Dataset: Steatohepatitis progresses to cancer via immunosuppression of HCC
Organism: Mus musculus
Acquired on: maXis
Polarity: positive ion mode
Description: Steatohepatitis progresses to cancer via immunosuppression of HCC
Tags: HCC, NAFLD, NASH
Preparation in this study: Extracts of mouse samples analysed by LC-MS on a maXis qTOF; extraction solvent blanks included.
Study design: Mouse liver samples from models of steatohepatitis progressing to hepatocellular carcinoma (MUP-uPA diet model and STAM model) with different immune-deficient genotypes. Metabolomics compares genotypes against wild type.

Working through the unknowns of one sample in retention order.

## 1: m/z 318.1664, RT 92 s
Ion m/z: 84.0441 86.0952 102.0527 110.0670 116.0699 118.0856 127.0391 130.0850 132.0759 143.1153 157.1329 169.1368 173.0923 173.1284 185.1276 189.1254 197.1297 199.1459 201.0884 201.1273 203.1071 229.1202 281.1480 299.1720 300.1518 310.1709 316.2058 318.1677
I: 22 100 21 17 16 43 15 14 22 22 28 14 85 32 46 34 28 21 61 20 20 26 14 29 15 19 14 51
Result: Fragments with one fitting formula: 127.0391 C6H7O3+, 118.0856 C5H12NO2+, 116.0699 C5H10NO2+, 84.0441 C4H6NO+. Commonly read as 84.0441 (glutamate or glutamine fragment), though other structures fit.

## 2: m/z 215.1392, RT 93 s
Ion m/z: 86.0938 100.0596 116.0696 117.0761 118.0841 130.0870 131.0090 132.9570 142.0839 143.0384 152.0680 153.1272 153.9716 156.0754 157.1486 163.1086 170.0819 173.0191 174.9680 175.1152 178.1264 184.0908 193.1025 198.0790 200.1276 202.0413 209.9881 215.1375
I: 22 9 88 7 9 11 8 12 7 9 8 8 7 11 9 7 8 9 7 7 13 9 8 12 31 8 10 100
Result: Tentative composition C10H19N2O3+.

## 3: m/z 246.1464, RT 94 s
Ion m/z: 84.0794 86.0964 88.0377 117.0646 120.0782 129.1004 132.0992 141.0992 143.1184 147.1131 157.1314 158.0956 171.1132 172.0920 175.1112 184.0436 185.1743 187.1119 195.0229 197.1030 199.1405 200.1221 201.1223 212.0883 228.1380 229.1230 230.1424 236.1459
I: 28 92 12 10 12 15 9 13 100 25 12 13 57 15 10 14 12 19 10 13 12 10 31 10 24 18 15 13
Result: Likely formula C10H19N3O4 ([M+H]+, ion C10H20N3O4+). A better scan would help confirm this. Estimated probability 0.90.
Peak formulas, by exact mass: 86.0964 C5H12N+; 117.0646 C4H9N2O2+; 143.1184 C7H15N2O+; 147.1131 C6H15N2O2+ loss of C4H5NO2; 171.1132 C8H15N2O2+ loss of C2H5NO2; 201.1223 C9H17N2O3+ loss of CH3NO

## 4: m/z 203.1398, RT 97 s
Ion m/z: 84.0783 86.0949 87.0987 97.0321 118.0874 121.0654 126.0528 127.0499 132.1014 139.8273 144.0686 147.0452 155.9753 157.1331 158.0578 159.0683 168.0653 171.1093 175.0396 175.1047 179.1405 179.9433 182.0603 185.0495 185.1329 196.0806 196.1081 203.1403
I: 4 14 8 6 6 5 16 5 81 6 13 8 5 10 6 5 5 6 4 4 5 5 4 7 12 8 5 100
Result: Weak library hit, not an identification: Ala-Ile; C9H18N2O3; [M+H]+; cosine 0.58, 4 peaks. Candidate ion formulas, none certain: C9H19N2O3+ 0.37. Precursor loses CH2O2 to 157.1331.

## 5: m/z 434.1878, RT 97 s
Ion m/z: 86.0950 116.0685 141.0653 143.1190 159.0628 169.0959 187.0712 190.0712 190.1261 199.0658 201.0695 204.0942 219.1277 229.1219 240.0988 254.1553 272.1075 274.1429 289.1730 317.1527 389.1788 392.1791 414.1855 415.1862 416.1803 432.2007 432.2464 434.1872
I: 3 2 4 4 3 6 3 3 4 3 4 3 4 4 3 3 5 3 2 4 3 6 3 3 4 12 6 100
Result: Fragments with one fitting formula: 141.0653 C6H9N2O2+.

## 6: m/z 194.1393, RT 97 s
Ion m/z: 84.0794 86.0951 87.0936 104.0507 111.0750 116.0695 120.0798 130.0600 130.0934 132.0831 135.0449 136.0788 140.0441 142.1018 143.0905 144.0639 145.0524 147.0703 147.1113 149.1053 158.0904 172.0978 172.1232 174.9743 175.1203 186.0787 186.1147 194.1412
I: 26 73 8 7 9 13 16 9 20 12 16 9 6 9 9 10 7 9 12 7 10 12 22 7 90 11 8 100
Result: Fragments with one fitting formula: 120.0798 C8H10N+. Commonly read as 120.0798 (phenylalanine immonium), though other structures fit.

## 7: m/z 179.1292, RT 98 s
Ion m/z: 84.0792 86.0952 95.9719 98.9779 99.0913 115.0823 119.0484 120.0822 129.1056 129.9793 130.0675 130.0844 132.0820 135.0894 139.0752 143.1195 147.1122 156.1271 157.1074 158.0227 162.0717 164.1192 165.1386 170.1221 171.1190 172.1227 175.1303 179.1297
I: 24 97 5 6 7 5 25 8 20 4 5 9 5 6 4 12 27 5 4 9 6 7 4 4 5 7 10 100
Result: Fragments with one fitting formula: 99.0913 C5H11N2+.

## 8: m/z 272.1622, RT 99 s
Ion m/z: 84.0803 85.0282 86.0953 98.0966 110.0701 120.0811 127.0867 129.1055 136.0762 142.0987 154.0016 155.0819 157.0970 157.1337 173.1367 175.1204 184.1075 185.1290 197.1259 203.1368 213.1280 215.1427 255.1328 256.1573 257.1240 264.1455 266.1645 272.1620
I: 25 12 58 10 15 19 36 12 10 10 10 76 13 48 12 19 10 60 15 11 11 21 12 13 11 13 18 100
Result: Fragments with one fitting formula: 157.1337 C8H17N2O+, 157.0970 C7H13N2O2+, 136.0762 C8H10NO+, 127.0867 C6H11N2O+, 120.0811 C8H10N+, 110.0701 C5H8N3+, 98.0966 C6H12N+, 85.0282 C4H5O2+, 84.0803 C5H10N+. Commonly read as 120.0811 (phenylalanine immonium), 110.0701 (histidine immonium), 84.0803 (lysine or pipecolate immonium), though other structures fit.

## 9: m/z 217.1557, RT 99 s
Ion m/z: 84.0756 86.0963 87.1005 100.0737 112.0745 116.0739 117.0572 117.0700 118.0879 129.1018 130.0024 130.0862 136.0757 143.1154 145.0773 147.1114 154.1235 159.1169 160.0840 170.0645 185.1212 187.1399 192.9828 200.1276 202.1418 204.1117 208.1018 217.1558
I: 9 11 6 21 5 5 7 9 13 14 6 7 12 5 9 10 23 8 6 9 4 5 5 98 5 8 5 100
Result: Candidate ion formulas, none certain: C10H21N2O3+ 0.50. Precursor loses NH3 to 200.1276. Fragments with one fitting formula: 159.1169 C12H15+, 130.0862 C6H12NO2+, 86.0963 C5H12N+.

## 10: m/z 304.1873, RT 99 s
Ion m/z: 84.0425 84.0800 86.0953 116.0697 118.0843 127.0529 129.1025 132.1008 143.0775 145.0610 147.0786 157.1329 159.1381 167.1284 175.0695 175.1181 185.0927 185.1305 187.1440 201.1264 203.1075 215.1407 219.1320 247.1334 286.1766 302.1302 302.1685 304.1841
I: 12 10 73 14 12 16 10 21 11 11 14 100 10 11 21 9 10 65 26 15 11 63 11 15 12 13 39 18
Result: Tentative composition C13H26N3O5+. A better scan would help confirm this. Estimated probability 0.81.
Possible structures for C13H25N3O5 [M+H]+ (probability): Ala-Leu-Thr, CC(C)CC(NC(=O)C(C)N)C(=O)NC(C(=O)O)C(C)O 10%; Ala-Ile-Thr, CCC(C)C(NC(=O)C(C)N)C(=O)NC(C(=O)O)C(C)O 5%; none of these 85%
Peak formulas, by exact mass: 84.0800 C5H10N+; 86.0953 C5H12N+; 116.0697 C5H10NO2+; 129.1025 C6H13N2O+; 132.1008 C6H14NO2+; 145.0610 C5H9N2O3+; 147.0786 C8H9N3+•; 157.1329 C8H17N2O+; 187.1440 C9H19N2O2+; 201.1264 C12H15N3+•; 215.1407 C13H17N3+•; 286.1766 C13H24N3O4+ loss of H2O; 304.1841 C13H26N3O5+ (precursor)

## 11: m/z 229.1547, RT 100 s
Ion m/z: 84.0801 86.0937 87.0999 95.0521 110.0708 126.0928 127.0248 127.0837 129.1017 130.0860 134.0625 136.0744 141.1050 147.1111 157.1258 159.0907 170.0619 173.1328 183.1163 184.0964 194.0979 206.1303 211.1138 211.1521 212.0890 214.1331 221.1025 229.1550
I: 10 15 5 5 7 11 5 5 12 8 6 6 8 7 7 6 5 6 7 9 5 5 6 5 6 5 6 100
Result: Composition C11H21N2O3+; not identified further. A better scan would help confirm this.

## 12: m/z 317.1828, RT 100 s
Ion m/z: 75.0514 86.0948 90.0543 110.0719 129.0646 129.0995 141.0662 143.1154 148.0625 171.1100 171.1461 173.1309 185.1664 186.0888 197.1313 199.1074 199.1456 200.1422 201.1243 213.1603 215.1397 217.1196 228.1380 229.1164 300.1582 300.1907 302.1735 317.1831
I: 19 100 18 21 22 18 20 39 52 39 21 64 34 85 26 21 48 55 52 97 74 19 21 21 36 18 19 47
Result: Composition C13H25N4O5+; not identified further. A better scan would help confirm this.

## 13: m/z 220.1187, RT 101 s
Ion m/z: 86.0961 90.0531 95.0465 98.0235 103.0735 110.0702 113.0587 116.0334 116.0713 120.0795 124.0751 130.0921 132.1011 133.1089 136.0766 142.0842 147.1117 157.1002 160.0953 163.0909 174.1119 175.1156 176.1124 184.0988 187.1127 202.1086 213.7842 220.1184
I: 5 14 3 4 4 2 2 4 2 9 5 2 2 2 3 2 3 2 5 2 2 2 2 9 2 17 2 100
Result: Tentatively pantothenic acid, CC(C)(CO)C(O)C(=O)NCCC(=O)O (C9H17NO5, [M+H]+).

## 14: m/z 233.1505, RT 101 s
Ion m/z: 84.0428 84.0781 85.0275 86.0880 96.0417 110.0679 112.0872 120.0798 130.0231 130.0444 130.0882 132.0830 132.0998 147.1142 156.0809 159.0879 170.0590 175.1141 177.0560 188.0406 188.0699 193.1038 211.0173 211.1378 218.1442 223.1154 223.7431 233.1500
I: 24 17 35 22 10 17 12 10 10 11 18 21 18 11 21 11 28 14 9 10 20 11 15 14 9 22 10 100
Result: Composition C10H21N2O4+; not identified further. A better scan would help confirm this.

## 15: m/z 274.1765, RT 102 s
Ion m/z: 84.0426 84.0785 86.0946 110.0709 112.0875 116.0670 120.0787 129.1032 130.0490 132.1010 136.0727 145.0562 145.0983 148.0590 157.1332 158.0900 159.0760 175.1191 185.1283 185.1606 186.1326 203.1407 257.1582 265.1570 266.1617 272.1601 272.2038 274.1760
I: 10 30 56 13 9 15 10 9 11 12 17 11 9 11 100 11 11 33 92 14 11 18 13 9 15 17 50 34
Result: Likely formula C12H23N3O4 ([M+H]+, ion C12H24N3O4+). Estimated probability 0.85.
Peak formulas, by exact mass: 110.0709 C5H8N3+; 112.0875 C5H10N3+; 130.0490 C5H8NO3+; 132.1010 C6H14NO2+; 157.1332 C8H17N2O+; 159.0760 C6H11N2O3+; 185.1283 C9H17N2O2+ loss of C3H7NO2; 203.1407 C12H17N3+•; 274.1760 C12H24N3O4+ (precursor)

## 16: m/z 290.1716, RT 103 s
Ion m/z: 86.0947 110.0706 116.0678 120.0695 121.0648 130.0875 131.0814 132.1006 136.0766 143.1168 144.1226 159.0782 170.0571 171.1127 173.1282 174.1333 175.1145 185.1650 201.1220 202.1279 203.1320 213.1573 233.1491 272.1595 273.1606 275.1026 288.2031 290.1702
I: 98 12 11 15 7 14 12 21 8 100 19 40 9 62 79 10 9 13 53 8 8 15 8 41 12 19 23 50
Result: Likely formula C12H23N3O5 ([M+H]+, ion C12H24N3O5+). Estimated probability 0.82.
Possible structures for C12H23N3O5 [M+H]+ (probability): Gly-Ile-Thr, CCC(C)C(NC(=O)CN)C(=O)NC(C(=O)O)C(C)O 21%; Leu-Gly-Thr, CC(C)CC(N)C(=O)NCC(=O)NC(C(=O)O)C(C)O 6%; Ala-Ser-Ile, CCC(C)C(NC(=O)C(CO)NC(=O)C(C)N)C(=O)O 5%; Gly-Leu-Thr, CC(C)CC(NC(=O)CN)C(=O)NC(C(=O)O)C(C)O 5%; none of these 63%
Peak formulas, by exact mass: 110.0706 C5H8N3+; 121.0648 C8H9O+; 131.0814 C5H11N2O2+; 132.1006 C6H14NO2+; 143.1168 C7H15N2O+; 159.0782 C9H9N3+•; 171.1127 C8H15N2O2+; 173.1282 C8H17N2O2+; 185.1650 C10H21N2O+; 201.1220 C9H17N2O3+ loss of C3H7NO2; 233.1491 C10H21N2O4+ loss of C2H3NO; 272.1595 C12H22N3O4+ loss of H2O; 290.1702 C12H24N3O5+ (precursor)

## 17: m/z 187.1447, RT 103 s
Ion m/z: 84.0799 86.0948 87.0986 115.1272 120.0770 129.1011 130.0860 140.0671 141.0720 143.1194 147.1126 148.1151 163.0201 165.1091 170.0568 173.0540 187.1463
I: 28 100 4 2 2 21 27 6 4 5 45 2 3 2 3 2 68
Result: Fragments with one fitting formula: 147.1126 C6H15N2O2+, 130.0860 C6H12NO2+, 84.0799 C5H10N+. Commonly read as 84.0799 (lysine or pipecolate immonium), though other structures fit.

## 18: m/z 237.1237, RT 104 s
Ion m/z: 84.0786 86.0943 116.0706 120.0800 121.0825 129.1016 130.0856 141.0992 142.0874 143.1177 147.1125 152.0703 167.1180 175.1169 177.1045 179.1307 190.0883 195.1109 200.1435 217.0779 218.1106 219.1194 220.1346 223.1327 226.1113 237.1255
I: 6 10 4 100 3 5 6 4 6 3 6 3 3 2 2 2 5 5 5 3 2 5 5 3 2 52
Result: Candidate ion formulas, none certain: C12H17N2O3+ 0.27. Fragments with one fitting formula: 120.0800 C8H10N+. Commonly read as 120.0800 (phenylalanine immonium), though other structures fit.

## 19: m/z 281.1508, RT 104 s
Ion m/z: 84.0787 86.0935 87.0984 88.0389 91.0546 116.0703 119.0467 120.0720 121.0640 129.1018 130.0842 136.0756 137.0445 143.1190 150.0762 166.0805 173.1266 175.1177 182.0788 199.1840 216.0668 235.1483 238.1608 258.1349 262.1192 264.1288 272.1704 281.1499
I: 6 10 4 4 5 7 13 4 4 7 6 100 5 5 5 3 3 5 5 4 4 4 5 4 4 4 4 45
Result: Likely Tyrosyl-Valine, CC(C)C(NC(=O)C(N)Cc1ccc(O)cc1)C(=O)O or a close isomer (C14H20N2O4, [M+H]+). Likely class: Carboxylic acids and derivatives. Estimated probability 0.79.
Possible structures for C14H20N2O4 [M+H]+ (probability): Tyrosyl-Valine, CC(C)C(NC(=O)C(N)Cc1ccc(O)cc1)C(=O)O 79%; none of these 21%
Peak formulas, by exact mass: 88.0389 C3H6NO2+; 91.0546 C7H7+; 116.0703 C5H10NO2+; 121.0640 C8H9O+; 129.1018 C6H13N2O+; 136.0756 C8H10NO+; 150.0762 C5H12NO4+; 281.1499 C14H21N2O4+ (precursor)
